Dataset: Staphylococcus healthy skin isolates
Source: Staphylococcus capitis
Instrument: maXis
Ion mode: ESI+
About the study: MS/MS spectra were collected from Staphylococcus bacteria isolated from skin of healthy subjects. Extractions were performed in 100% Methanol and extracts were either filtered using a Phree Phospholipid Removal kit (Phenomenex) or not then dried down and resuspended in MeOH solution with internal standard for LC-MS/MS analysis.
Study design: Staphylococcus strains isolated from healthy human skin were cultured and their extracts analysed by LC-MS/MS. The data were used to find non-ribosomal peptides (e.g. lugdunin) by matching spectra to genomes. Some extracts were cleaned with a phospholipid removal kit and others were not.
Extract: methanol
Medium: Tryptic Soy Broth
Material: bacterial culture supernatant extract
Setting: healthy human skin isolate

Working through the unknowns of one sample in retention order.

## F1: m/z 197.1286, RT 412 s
80.9485	5
124.1019	6
169.1320	12 [C9H17N2O+ loss of CO]
197.1287	100 [C10H17N2O2+ (precursor)]
-> Tentative composition C10H17N2O2+. This scan alone may not settle the call.
Chance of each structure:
3-butan-2-yl-6-(1-hydroxyethyl)piperazine-2,5-dione, CCC(C)C1NC(=O)C(C(C)O)NC1=O as [M+H-H2O]+ (in silico) (0.04)
CC(C)C12CCC(C)(NC1=O)C(=O)N2 as [M+H]+ (0.04)
CC(C)CC1NC(=O)C(C(C)O)NC1=O as [M+H-H2O]+ (0.03)
6-(2-methylpropyl)-4,7-diazaspiro[2.5]octane-5,8-dione, CC(C)CC1NC(=O)C2(CC2)NC1=O as [M+H]+ (0.03)
none of these (0.86)

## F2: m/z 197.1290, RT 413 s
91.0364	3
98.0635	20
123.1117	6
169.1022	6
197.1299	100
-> Tentative composition C10H17N2O2+. This scan alone may not settle the call.

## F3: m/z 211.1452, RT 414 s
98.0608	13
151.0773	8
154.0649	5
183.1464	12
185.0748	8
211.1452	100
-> Tentative composition C11H19N2O2+.
